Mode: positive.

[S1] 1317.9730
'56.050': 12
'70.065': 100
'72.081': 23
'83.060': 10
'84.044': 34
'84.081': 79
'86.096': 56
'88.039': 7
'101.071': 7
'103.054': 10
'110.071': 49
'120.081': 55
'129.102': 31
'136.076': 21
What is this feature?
By mass alone: 136.076 C8H10NO+, 129.102 C6H13N2O+, 120.081 C8H10N+, 110.071 C5H8N3+, 103.054 C8H7+, 101.071 C4H9N2O+, 88.039 C3H6NO2+, 86.096 C5H12N+, 84.081 C5H10N+, 84.044 C4H6NO+, 83.060 C4H7N2+, 72.081 C4H10N+, 70.065 C4H8N+, 56.050 C3H6N+. Formula: undetermined. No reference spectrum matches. Elutes at 4.9 min.

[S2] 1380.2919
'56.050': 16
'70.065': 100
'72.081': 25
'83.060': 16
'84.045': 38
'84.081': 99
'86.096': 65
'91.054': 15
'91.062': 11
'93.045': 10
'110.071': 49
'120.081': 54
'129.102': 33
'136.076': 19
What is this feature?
By mass alone: 136.076 C8H10NO+, 129.102 C6H13N2O+, 120.081 C8H10N+, 110.071 C5H8N3+, 93.045 C5H5N2+, 91.054 C7H7+, 86.096 C5H12N+, 84.081 C5H10N+, 84.045 C4H6NO+, 83.060 C4H7N2+, 72.081 C4H10N+, 70.065 C4H8N+, 56.050 C3H6N+. Formula: undetermined. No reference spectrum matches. Elutes at 4.9 min.

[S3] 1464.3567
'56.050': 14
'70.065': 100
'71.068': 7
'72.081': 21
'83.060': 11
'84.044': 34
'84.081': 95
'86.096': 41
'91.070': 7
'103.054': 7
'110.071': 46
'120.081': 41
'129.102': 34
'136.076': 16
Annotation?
By mass alone: 136.076 C8H10NO+, 129.102 C6H13N2O+, 120.081 C8H10N+, 110.071 C5H8N3+, 103.054 C8H7+, 86.096 C5H12N+, 84.081 C5H10N+, 84.044 C4H6NO+, 83.060 C4H7N2+, 72.081 C4H10N+, 70.065 C4H8N+, 56.050 C3H6N+. Formula: undetermined. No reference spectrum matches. Elutes at 4.9 min.

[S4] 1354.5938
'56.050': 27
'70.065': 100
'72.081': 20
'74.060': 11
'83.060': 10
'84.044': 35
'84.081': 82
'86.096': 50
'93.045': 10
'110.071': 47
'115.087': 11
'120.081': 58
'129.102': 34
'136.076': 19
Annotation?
By mass alone: 136.076 C8H10NO+, 129.102 C6H13N2O+, 120.081 C8H10N+, 115.087 C5H11N2O+, 110.071 C5H8N3+, 93.045 C5H5N2+, 86.096 C5H12N+, 84.081 C5H10N+, 84.044 C4H6NO+, 83.060 C4H7N2+, 74.060 C3H8NO+, 72.081 C4H10N+, 70.065 C4H8N+, 56.050 C3H6N+. Formula: undetermined. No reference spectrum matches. Elutes at 4.9 min.

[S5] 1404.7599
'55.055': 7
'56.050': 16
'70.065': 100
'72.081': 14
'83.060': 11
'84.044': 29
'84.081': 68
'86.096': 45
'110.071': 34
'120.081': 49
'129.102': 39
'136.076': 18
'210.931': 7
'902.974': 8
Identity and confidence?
By mass alone: 136.076 C8H10NO+, 120.081 C8H10N+, 110.071 C5H8N3+, 86.096 C5H12N+, 84.081 C5H10N+, 84.044 C4H6NO+, 83.060 C4H7N2+, 72.081 C4H10N+, 70.065 C4H8N+, 56.050 C3H6N+, 55.055 C4H7+. Formula: undetermined. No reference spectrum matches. Elutes at 5.0 min.

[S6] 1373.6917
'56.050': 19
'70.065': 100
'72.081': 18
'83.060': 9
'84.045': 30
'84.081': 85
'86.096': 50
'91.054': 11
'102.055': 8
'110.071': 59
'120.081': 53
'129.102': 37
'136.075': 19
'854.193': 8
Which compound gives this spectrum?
By mass alone: 136.075 C8H10NO+, 129.102 C6H13N2O+, 120.081 C8H10N+, 110.071 C5H8N3+, 102.055 C4H8NO2+, 91.054 C7H7+, 86.096 C5H12N+, 84.081 C5H10N+, 84.045 C4H6NO+, 83.060 C4H7N2+, 72.081 C4H10N+, 70.065 C4H8N+, 56.050 C3H6N+. Formula: undetermined. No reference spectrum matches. Elutes at 4.9 min.

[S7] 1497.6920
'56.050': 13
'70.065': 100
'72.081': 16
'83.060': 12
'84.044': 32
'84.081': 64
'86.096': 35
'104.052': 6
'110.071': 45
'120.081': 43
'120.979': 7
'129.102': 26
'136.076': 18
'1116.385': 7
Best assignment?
By mass alone: 136.076 C8H10NO+, 129.102 C6H13N2O+, 120.081 C8H10N+, 110.071 C5H8N3+, 86.096 C5H12N+, 84.081 C5H10N+, 84.044 C4H6NO+, 83.060 C4H7N2+, 72.081 C4H10N+, 70.065 C4H8N+, 56.050 C3H6N+. Formula: undetermined. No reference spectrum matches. Elutes at 4.9 min.

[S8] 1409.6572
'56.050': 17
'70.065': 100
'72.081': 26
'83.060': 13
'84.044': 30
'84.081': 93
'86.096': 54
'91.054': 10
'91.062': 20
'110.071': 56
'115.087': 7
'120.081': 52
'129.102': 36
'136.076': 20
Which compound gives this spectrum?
By mass alone: 136.076 C8H10NO+, 129.102 C6H13N2O+, 120.081 C8H10N+, 115.087 C5H11N2O+, 110.071 C5H8N3+, 91.054 C7H7+, 86.096 C5H12N+, 84.081 C5H10N+, 84.044 C4H6NO+, 83.060 C4H7N2+, 72.081 C4H10N+, 70.065 C4H8N+, 56.050 C3H6N+. Formula: undetermined. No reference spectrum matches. Elutes at 4.9 min.

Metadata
Species: Mus musculus
Mass spectrometer: Q Exactive
This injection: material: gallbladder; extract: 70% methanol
Dataset: BAAT knockout mouse metabolome
Repository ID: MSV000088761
